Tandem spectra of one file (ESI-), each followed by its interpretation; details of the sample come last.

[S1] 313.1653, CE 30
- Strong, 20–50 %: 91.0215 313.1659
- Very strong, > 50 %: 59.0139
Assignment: Ion formula C16H25O6-; adduct and structure open. A better scan would help confirm this. Confidence 0.92. The spectrum may be mixed. tR 2.9 min.
Assigned peaks: 59.0139: C2H3O2-; 313.1659: precursor

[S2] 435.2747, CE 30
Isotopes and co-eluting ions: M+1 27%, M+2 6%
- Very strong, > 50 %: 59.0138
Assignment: Tentative composition C25H39O6-. Confidence 0.89. tR 2.9 min.
Assigned peaks: 59.0138: C2H3O2-

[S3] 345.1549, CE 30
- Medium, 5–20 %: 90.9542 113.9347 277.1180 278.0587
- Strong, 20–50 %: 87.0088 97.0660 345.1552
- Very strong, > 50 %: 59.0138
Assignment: Tentative composition C16H25O8-. Confidence 0.81. The spectrum may be mixed. tR 2.9 min.
Assigned peaks: 59.0138: C2H3O2-; 87.0088: C3H3O3-; 97.0660: C6H9O-; 345.1552: precursor

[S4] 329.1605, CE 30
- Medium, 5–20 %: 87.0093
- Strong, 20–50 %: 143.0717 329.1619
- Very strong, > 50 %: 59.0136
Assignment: Tentative composition C16H25O7-. A better scan would help confirm this. Confidence 0.88. The spectrum may be mixed. tR 3.0 min.
Assigned peaks: 59.0136: C2H3O2-; 87.0093: C3H3O3-; 143.0717: C7H11O3-; 329.1619: precursor

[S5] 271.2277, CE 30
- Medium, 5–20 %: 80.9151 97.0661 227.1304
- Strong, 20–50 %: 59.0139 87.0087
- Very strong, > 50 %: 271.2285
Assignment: Tentative composition C16H31O3-. Confidence 0.87. The spectrum may be mixed. tR 3.0 min.
Assigned peaks: 59.0139: C2H3O2-; 87.0087: C3H3O3-; 97.0661: C6H9O-; 271.2285: precursor

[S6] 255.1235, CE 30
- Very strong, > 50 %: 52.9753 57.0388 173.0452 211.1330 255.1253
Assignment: C13H19O5-; most likely C13H20O5 as [M-H]-. No structure assigned. Confidence 0.71. The spectrum may be mixed. tR 3.0 min.
Possible structures for C13H20O5 [M-H]- (probability): Tricladic acid B, C=C(C(=O)O)C(=CCCCCC(O)CC)C(=O)O, p=0.34; Tricladic acid A, C=C(C(=O)O)C(=CCCCCCC(C)O)C(=O)O, p=0.06; Tricladic acid C, C=C(C(=O)O)C(=CCCCCCCCO)C(=O)O, p=0.05; something else, p=0.55
Assigned peaks: 173.0452: C7H9O5- loss of C6H10; 211.1330: C12H19O3- loss of CO2; 255.1253: precursor

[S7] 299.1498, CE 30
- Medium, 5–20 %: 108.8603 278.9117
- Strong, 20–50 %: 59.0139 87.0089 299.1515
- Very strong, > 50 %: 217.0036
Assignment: Tentative composition C15H23O6-. This ion alone may not settle the call. The spectrum may be mixed. tR 3.0 min.

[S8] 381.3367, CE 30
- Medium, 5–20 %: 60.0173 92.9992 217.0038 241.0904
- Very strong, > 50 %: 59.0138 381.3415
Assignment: Formula candidates: C24H45O3- (44% of fragment height). The spectrum may be mixed. tR 3.0 min.

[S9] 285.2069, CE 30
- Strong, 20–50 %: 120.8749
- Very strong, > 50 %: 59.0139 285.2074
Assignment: Ion formula C16H29O4-; adduct and structure open. A better scan would help confirm this. Confidence 0.97. The spectrum may be mixed. tR 3.0 min.
Assigned peaks: 59.0139: C2H3O2-; 285.2074: precursor

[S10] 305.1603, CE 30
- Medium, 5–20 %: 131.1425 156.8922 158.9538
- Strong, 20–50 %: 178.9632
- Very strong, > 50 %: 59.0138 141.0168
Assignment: Tentative composition C14H25O7-. A better scan would help confirm this. The spectrum may be mixed. tR 3.0 min.

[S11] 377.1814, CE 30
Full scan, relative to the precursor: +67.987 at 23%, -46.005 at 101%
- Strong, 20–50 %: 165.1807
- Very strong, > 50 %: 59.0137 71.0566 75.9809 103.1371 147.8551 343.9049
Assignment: Tentative composition C17H29O9-. A better scan would help confirm this. Some main peaks are unassigned, so the spectrum may be mixed. tR 3.0 min.

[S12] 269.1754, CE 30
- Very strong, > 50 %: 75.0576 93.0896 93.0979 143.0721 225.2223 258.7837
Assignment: Tentative composition C15H25O4-. The spectrum may be mixed. tR 3.0 min.

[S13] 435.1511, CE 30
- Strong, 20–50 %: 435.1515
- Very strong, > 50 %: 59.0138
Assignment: Formula candidates: C29H24O2P- (92% of fragment height); C19H23N4O8- (100% of fragment height). The spectrum may be mixed. tR 3.0 min.

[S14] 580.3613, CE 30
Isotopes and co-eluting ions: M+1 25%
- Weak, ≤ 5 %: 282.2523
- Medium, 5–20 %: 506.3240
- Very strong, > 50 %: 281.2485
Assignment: Probably LPC 18:1, C26H52NO7P, as [M+CH3COO]-. Confidence 0.87. tR 3.0 min.
Assigned peaks: 281.2485: C18H33O2-; 506.3240: C25H49NO7P- loss of C3H6O2

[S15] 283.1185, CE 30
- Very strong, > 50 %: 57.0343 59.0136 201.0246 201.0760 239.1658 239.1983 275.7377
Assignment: Ion formula C14H19O6-; adduct and structure open. A better scan would help confirm this. The spectrum may be mixed. tR 3.0 min.

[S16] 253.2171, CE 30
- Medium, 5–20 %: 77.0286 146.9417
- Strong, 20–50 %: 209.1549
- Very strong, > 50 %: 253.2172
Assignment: C16H29O2-; most likely C16H30O2 as [M-H]-. No structure assigned. Confidence 0.79. The spectrum may be mixed. tR 3.0 min.
Assigned peaks: 209.1549: C13H21O2- loss of C3H8; 253.2172: precursor

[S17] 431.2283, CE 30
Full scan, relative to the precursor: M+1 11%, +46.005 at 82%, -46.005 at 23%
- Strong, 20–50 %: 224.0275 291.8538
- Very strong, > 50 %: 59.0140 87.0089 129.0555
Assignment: Tentative composition C21H35O9-. A better scan would help confirm this. Confidence 0.88. tR 3.0 min.
Assigned peaks: 59.0140: C2H3O2-; 87.0089: C3H3O3-; 129.0555: C6H9O3-

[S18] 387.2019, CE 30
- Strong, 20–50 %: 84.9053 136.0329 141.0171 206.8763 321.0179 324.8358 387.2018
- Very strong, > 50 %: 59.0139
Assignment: Ion formula C19H31O8-; adduct and structure open. A better scan would help confirm this. The spectrum may be mixed. tR 3.0 min.

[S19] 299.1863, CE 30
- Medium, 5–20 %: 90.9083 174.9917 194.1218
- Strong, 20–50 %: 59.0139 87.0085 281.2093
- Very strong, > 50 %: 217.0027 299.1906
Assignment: Tentative composition C16H27O5-. A better scan would help confirm this. The spectrum may be mixed. tR 3.0 min.

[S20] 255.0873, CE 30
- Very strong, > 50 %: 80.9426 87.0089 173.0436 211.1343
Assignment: Tentative composition C12H15O6-. A better scan would help confirm this. The spectrum may be mixed. tR 3.0 min.

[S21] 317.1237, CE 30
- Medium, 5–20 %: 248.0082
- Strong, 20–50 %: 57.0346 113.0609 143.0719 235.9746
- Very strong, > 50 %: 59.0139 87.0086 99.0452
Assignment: Ion formula C14H21O8-; adduct and structure open. A better scan would help confirm this. Confidence 0.97. The spectrum may be mixed. tR 3.0 min.
Assigned peaks: 57.0346: C3H5O-; 59.0139: C2H3O2-; 87.0086: C3H3O3-; 99.0452: C5H7O2-; 113.0609: C6H9O2-; 143.0719: C7H11O3-

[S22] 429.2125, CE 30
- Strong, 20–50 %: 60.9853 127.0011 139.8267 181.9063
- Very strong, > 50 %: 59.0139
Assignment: Tentative composition C21H33O9-. A better scan would help confirm this. Some main peaks are unassigned, so the spectrum may be mixed. The spectrum may be mixed. tR 3.0 min.

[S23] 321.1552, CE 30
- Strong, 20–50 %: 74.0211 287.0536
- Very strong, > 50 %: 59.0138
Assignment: Tentative composition C14H25O8-. Confidence 0.80. The spectrum may be mixed. tR 3.0 min.
Assigned peaks: 59.0138: C2H3O2-

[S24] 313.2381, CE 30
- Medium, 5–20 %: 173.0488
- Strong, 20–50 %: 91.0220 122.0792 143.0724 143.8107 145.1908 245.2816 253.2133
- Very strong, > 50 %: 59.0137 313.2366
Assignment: Tentative composition C18H33O4-. The spectrum may be mixed. tR 3.0 min.

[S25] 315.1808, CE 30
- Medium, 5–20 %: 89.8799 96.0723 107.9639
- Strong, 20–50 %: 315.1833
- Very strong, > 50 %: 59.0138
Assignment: Tentative composition C16H27O6-. Confidence 0.90. The spectrum may be mixed. tR 3.0 min.
Assigned peaks: 59.0138: C2H3O2-; 315.1833: precursor

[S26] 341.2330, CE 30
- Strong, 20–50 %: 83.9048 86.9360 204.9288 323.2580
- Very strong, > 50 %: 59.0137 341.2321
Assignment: Ion formula C19H33O5-; adduct and structure open. A better scan would help confirm this. The spectrum may be mixed. tR 3.0 min.

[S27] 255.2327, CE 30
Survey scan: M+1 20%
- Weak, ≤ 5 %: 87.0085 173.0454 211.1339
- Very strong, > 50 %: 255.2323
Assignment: Tentative composition C16H31O2-. A better scan would help confirm this. tR 3.0 min.

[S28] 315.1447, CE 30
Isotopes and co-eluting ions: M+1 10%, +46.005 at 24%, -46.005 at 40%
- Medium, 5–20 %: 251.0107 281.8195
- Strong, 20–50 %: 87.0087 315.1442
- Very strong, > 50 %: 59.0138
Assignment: Ion formula C15H23O7-; adduct and structure open. A better scan would help confirm this. Confidence 0.91. tR 3.0 min.
Assigned peaks: 59.0138: C2H3O2-; 87.0087: C3H3O3-; 315.1442: precursor

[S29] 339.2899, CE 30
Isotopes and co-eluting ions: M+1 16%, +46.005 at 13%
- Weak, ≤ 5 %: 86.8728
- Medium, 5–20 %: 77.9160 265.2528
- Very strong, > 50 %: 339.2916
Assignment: Ion formula C21H39O3-; adduct and structure open. tR 3.0 min.

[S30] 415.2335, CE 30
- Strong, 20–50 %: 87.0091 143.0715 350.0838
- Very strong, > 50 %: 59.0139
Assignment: Ion formula C21H35O8-; adduct and structure open. A better scan would help confirm this. Confidence 0.96. The spectrum may be mixed. tR 3.0 min.
Assigned peaks: 59.0139: C2H3O2-; 87.0091: C3H3O3-; 143.0715: C7H11O3-

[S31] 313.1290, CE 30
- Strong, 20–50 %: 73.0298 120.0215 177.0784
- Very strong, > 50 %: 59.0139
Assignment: Tentative composition C15H21O7-. A better scan would help confirm this. Confidence 0.83. The spectrum may be mixed. tR 3.0 min.
Assigned peaks: 59.0139: C2H3O2-; 73.0298: C3H5O2-; 120.0215: C7H4O2-•

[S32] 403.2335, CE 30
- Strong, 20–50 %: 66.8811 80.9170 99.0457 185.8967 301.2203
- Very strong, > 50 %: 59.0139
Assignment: Ion formula C20H35O8-; adduct and structure open. A better scan would help confirm this. The spectrum may be mixed. tR 3.0 min.

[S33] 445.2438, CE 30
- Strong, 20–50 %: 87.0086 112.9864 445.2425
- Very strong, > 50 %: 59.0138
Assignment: Ion formula C22H37O9-; adduct and structure open. A better scan would help confirm this. Confidence 0.90. The spectrum may be mixed. tR 3.0 min.
Assigned peaks: 59.0138: C2H3O2-; 87.0086: C3H3O3-; 445.2425: precursor

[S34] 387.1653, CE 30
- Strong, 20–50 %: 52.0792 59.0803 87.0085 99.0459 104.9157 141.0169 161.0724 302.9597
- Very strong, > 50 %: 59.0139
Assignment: Tentative composition C18H27O9-. The spectrum may be mixed. tR 3.0 min.

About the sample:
Organism: Caenorhabditis elegans
Instrument: Thermo Orbitrap ID-X Tribrid
Preparation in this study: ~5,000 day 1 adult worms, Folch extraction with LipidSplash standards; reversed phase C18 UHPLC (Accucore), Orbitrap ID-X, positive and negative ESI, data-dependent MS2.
Material: whole worms (day 1 adults)
Time: day 1 adult
Genotype: wild type
Medium: NGM plates with OP50, 51 mM NaCl
Method: negative mode lipidomics, C18
Title: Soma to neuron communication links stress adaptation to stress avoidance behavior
